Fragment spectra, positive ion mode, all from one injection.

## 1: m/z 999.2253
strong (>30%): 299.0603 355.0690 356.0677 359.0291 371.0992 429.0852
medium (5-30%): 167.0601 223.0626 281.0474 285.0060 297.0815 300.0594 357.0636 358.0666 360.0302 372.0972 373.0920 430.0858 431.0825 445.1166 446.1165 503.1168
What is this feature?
Likely siloxane background ion. Observed at 805 s.

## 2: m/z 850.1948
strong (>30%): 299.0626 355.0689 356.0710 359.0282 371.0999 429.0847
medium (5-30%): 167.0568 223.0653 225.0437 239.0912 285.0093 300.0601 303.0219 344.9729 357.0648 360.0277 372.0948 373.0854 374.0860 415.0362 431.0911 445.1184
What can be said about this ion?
Likely siloxane background ion. Observed at 842 s.

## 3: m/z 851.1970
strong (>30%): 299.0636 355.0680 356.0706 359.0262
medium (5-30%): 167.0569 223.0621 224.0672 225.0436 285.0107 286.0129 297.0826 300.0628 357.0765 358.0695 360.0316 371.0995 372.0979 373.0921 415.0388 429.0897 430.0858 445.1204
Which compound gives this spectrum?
Likely siloxane background ion. Observed at 806 s.

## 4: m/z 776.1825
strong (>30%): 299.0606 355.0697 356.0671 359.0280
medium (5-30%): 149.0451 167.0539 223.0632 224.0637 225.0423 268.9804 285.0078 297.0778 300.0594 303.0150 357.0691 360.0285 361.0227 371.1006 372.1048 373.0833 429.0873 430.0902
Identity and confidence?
Likely siloxane background ion. Observed at 804 s.

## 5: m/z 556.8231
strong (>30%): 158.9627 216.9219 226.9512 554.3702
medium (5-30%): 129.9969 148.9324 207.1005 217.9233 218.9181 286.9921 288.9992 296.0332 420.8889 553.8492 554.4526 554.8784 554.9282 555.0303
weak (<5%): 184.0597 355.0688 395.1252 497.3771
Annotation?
Likely inorganic or metal-containing ion. This scan alone may not settle the call. Observed at 1213 s.

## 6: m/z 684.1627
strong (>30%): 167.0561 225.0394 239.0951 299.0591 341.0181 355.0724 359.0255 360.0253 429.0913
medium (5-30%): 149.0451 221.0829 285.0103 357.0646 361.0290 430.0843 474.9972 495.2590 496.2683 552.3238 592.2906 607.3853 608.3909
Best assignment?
Likely siloxane background ion. This scan alone may not settle the call. Observed at 822 s.

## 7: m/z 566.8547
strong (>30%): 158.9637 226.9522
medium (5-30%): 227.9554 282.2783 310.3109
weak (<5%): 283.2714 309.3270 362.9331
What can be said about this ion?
Likely inorganic or metal-containing ion. Observed at 852 s.

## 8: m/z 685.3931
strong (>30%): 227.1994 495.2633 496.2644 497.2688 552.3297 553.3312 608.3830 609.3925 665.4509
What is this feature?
Likely siloxane background ion. This scan alone may not settle the call. Observed at 797 s.

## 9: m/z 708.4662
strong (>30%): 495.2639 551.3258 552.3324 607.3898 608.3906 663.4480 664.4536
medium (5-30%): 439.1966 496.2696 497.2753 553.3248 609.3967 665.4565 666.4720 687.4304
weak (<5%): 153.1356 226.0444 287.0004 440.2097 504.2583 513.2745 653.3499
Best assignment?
Precursor loses CH3NO to 663.4480. Formula candidates: C39H66NO10+ 0.23. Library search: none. Observed at 798 s.

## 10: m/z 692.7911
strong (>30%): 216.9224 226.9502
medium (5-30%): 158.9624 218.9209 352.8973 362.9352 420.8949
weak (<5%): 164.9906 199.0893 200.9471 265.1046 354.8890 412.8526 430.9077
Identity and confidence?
Likely inorganic or metal-containing ion. Observed at 1217 s.

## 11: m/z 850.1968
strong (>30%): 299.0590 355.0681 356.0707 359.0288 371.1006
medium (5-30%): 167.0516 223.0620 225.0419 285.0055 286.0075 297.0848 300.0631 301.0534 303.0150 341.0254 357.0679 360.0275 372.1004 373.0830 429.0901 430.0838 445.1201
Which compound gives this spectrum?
Likely siloxane background ion. Observed at 807 s.

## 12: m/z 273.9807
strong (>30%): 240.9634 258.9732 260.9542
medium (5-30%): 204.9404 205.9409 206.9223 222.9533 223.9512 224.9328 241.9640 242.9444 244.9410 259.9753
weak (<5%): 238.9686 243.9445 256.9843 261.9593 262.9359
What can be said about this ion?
Likely inorganic or metal-containing ion. Observed at 1079 s.

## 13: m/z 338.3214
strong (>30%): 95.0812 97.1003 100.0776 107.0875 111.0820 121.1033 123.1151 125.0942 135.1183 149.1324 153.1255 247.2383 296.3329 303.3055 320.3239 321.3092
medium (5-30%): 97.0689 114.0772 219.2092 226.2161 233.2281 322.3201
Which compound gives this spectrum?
Low-mass fragments fit 135.1183 C10H15+, 111.0820 C7H11O+, 97.1003 C7H13+. No formula scored well. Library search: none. Observed at 1172 s.

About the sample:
Organism listed for the study: Colostethus panamansis
Instrument: maXis
This injection: setting: dorsal skin; extract: ethyl acetate; medium: R2A broth
Data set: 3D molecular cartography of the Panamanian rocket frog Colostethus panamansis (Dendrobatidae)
